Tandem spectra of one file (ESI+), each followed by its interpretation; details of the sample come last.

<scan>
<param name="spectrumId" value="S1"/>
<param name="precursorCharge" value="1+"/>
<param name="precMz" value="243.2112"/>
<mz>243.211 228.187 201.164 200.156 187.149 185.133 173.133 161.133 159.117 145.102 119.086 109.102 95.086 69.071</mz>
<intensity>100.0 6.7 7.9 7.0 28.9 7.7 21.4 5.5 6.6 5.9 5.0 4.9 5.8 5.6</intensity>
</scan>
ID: Fragments with one fitting formula: 173.133 C13H17+, 159.117 C12H15+, 145.102 C11H13+. It comes off at 468 s.

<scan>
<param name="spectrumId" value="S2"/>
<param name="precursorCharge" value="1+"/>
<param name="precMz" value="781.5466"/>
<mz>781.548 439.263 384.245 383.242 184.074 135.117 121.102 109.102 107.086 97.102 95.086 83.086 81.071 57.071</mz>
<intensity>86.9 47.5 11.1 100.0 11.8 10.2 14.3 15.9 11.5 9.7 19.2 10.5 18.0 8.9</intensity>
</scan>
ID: Fragments with one fitting formula: 107.086 C8H11+, 97.102 C7H13+, 95.086 C7H11+. It comes off at 483 s.

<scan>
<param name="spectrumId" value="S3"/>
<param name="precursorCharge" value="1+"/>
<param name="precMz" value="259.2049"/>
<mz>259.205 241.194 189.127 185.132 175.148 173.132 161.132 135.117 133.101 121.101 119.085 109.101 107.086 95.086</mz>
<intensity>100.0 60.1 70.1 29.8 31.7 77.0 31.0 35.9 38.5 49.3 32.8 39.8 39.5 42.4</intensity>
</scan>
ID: Fragments with one fitting formula: 173.132 C13H17+, 109.101 C8H13+, 95.086 C7H11+. It comes off at 478 s.

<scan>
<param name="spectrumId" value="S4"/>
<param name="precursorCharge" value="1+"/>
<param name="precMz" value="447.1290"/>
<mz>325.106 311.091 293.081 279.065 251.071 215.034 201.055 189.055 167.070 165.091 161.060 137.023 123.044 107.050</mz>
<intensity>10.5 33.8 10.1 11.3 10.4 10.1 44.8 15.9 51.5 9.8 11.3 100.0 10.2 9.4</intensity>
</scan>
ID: Fragments with one fitting formula: 123.044 C7H7O2+, 107.050 C7H7O+. It comes off at 455 s.

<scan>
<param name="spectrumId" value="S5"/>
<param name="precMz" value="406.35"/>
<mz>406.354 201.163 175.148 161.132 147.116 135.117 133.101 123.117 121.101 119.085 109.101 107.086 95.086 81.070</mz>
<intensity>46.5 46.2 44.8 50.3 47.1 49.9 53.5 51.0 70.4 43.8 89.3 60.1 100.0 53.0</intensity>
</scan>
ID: Fragments with one fitting formula: 109.101 C8H13+, 107.086 C8H11+, 95.086 C7H11+. It comes off at 477 s.

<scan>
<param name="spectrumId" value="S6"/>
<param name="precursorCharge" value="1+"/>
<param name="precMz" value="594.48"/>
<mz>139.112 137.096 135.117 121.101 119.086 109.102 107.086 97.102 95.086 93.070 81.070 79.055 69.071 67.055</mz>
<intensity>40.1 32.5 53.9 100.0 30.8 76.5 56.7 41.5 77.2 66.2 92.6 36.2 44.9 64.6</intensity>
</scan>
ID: Tentative composition C36H65O6+. What was isolated is the M+1 isotope of that ion. It comes off at 473 s.

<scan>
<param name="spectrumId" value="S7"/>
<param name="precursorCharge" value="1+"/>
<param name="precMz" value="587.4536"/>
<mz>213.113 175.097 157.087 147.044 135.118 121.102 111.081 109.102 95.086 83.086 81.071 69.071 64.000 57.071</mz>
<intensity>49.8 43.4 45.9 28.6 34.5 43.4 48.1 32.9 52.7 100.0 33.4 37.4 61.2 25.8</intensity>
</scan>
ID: Fragments with one fitting formula: 111.081 C7H11O+, 95.086 C7H11+, 83.086 C6H11+. It comes off at 462 s.

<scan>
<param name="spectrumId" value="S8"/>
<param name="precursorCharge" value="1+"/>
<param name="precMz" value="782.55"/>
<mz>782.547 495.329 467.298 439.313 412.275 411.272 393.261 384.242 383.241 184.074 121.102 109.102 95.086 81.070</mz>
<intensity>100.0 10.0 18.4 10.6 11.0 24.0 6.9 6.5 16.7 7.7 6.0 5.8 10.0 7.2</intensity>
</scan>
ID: Fragments with one fitting formula: 109.102 C8H13+, 95.086 C7H11+, 81.070 C6H9+. It comes off at 481 s.

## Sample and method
Source: Euphorbiaceae
MS platform: Q-Exactive Plus
Preparation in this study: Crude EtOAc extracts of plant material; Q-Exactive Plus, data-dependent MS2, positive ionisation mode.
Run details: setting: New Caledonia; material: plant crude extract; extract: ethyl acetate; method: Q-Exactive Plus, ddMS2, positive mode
Title: New Caledonian Euphorbiaceae part1
